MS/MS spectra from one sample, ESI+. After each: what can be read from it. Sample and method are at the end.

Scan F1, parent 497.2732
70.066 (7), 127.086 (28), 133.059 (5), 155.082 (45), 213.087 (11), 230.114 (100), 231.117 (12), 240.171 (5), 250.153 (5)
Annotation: [M+H]+ of C22H36N6O7; a weak lead is CCC(C)C(NC(=O)C1CCCN1C(=O)CN)C(=O)N1CCCC1C(=O)NC(CC(N)=O)C(=O)O or something close to it. tR 2.4 min.
Peaks:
- 70.066: C4H8N+
- 127.086: C6H11N2O+
- 155.082: C7H11N2O2+
- 213.087: C9H13N2O4+
- 230.114: C9H16N3O4+
- 240.171: C12H22N3O2+
Structure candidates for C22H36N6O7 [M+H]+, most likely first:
- CCC(C)C(NC(=O)C1CCCN1C(=O)CN)C(=O)N1CCCC1C(=O)NC(CC(N)=O)C(=O)O: 0.30
- CC(C)CC(NC(=O)C1CCCN1C(=O)CN)C(=O)N1CCCC1C(=O)NC(CC(N)=O)C(=O)O (in silico): 0.10
- none of these: 0.60

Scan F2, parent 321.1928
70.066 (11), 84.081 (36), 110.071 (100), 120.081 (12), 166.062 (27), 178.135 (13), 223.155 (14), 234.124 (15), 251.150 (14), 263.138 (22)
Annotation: C16H25N4O3+; most likely C16H24N4O3 as [M+H]+. No structure assigned. This scan alone may not settle the call. tR 2.8 min.
Peaks:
- 70.066: C4H8N+
- 84.081: C5H10N+
- 110.071: C5H8N3+
- 166.062: C7H8N3O2+
- 178.135: C10H16N3+
- 223.155: C11H19N4O+ (loss of C5H6O2)
- 234.124: C12H16N3O2+ (loss of C4H9NO)
- 251.150: C12H19N4O2+ (loss of C4H6O)
- 263.138: C14H19N2O3+ (loss of C2H6N2)
Structure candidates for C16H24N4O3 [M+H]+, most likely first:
- CN=C(N)NCCCCNC(=O)C=Cc1ccc(O)c(OC)c1 (in silico): 0.16
- none of these: 0.84

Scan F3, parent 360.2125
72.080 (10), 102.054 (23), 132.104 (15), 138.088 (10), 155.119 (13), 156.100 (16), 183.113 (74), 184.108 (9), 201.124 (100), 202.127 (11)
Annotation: [M+H]+ of C16H29N3O6; a weak lead is Glu-Val-Leu, CC(C)CC(NC(=O)C(NC(=O)C(N)CCC(=O)O)C(C)C)C(=O)O or something close to it. tR 2.5 min.
Peaks:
- 72.080: C4H10N+
- 138.088: C3H12N3O3+
- 183.113: C9H15N2O2+
- 184.108: C8H14N3O2+
- 201.124: C9H17N2O3+
Structure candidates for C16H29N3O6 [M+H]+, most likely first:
- Glu-Val-Leu, CC(C)CC(NC(=O)C(NC(=O)C(N)CCC(=O)O)C(C)C)C(=O)O: 0.32
- Glu-Val-Ile, CCC(C)C(NC(=O)C(NC(=O)C(N)CCC(=O)O)C(C)C)C(=O)O: 0.11
- none of these: 0.57

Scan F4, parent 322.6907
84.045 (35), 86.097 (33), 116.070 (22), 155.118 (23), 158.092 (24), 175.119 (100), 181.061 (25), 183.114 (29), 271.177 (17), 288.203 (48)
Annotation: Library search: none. No formula scored well. Small ions: 116.070 C5H10NO2+, 86.097 C5H12N+, 84.045 C4H6NO+. tR 2.9 min.

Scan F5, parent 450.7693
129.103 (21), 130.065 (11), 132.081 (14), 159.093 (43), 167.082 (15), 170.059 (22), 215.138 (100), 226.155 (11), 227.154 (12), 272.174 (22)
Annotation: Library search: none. No formula scored well. Small ions: 132.081 C9H10N+, 130.065 C9H8N+, 129.103 C6H13N2O+. tR 2.7 min.

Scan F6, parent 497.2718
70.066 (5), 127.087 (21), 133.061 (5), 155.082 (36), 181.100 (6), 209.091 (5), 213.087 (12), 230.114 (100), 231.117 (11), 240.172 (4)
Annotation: [M+H]+ of C22H36N6O7; a weak lead is CCC(C)C(NC(=O)C1CCCN1C(=O)CN)C(=O)N1CCCC1C(=O)NC(CC(N)=O)C(=O)O or something close to it. tR 2.4 min.
Peaks:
- 70.066: C4H8N+
- 127.087: C6H11N2O+
- 133.061: C4H9N2O3+
- 155.082: C7H11N2O2+
- 209.091: C10H13N2O3+
- 213.087: C9H13N2O4+
- 230.114: C9H16N3O4+
Structure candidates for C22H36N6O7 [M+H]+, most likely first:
- CCC(C)C(NC(=O)C1CCCN1C(=O)CN)C(=O)N1CCCC1C(=O)NC(CC(N)=O)C(=O)O: 0.30
- CC(C)CC(NC(=O)C1CCCN1C(=O)CN)C(=O)N1CCCC1C(=O)NC(CC(N)=O)C(=O)O (in silico): 0.10
- none of these: 0.60

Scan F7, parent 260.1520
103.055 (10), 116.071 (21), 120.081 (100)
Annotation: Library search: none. No formula scored well. tR 2.4 min.

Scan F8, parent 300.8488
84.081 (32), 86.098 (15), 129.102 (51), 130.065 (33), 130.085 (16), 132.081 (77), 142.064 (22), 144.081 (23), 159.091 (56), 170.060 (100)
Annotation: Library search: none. No formula scored well. Small ions: 84.081 C5H10N+. tR 2.7 min.

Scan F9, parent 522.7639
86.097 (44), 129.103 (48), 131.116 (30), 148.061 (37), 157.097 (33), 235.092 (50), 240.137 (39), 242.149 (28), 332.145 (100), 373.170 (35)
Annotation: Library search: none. No formula scored well. Small ions: 86.097 C5H12N+. tR 2.7 min.

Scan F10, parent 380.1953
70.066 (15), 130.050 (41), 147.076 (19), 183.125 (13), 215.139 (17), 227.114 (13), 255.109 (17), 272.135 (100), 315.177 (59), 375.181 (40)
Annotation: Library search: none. No formula scored well. Small ions: 147.076 C5H11N2O3+, 130.050 C5H8NO3+, 70.066 C4H8N+. tR 2.8 min.

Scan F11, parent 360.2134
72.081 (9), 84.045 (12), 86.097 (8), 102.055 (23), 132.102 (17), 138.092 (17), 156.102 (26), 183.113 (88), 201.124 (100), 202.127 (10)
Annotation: [M+H]+ of C16H29N3O6; a weak lead is Glu-Val-Leu, CC(C)CC(NC(=O)C(NC(=O)C(N)CCC(=O)O)C(C)C)C(=O)O or something close to it. tR 2.5 min.
Peaks:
- 72.081: C4H10N+
- 86.097: C5H12N+
- 102.055: C4H8NO2+
- 132.102: C6H14NO2+
- 138.092: C8H12NO+
- 156.102: C8H14NO2+
- 183.113: C9H15N2O2+
- 201.124: C9H17N2O3+
Structure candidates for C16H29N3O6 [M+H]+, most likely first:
- Glu-Val-Leu, CC(C)CC(NC(=O)C(NC(=O)C(N)CCC(=O)O)C(C)C)C(=O)O: 0.32
- Glu-Val-Ile, CCC(C)C(NC(=O)C(NC(=O)C(N)CCC(=O)O)C(C)C)C(=O)O: 0.11
- none of these: 0.57

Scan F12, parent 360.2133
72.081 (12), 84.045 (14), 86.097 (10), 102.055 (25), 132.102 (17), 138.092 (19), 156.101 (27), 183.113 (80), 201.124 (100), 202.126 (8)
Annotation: [M+H]+ of C16H29N3O6; a weak lead is Glu-Val-Leu, CC(C)CC(NC(=O)C(NC(=O)C(N)CCC(=O)O)C(C)C)C(=O)O or something close to it. tR 2.6 min.
Peaks:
- 72.081: C4H10N+
- 84.045: C4H6NO+
- 86.097: C5H12N+
- 102.055: C4H8NO2+
- 132.102: C6H14NO2+
- 138.092: C8H12NO+
- 156.101: C8H14NO2+
- 183.113: C9H15N2O2+
- 201.124: C9H17N2O3+
Structure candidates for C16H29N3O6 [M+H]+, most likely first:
- Glu-Val-Leu, CC(C)CC(NC(=O)C(NC(=O)C(N)CCC(=O)O)C(C)C)C(=O)O: 0.32
- Glu-Val-Ile, CCC(C)C(NC(=O)C(NC(=O)C(N)CCC(=O)O)C(C)C)C(=O)O: 0.11
- none of these: 0.57

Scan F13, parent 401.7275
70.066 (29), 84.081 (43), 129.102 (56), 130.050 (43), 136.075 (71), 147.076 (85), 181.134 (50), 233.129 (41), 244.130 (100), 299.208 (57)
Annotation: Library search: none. No formula scored well. Small ions: 147.076 C5H11N2O3+, 130.050 C5H8NO3+, 84.081 C5H10N+, 70.066 C4H8N+. tR 2.9 min.

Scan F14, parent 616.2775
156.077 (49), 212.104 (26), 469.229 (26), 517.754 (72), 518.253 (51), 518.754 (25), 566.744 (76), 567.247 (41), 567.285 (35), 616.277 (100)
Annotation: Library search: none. No formula scored well. Small ions: 156.077 C6H10N3O2+. tR 2.8 min.

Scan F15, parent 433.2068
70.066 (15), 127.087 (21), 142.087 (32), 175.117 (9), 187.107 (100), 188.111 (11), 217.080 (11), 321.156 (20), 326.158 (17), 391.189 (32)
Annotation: Tentative composition C19H30N4NaO6+. This ion alone may not settle the call. tR 2.9 min.
Peaks:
- 70.066: C4H8N+
- 127.087: C6H11N2O+
- 142.087: C7H12NO2+
- 187.107: C8H15N2O3+
- 217.080: C6H14N2NaO5+

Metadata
Source given for the study: food metagenome
Acquired on: maXis
This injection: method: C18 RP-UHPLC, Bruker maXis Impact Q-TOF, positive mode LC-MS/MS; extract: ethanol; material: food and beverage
Project: Global Foodomics dataset 3500
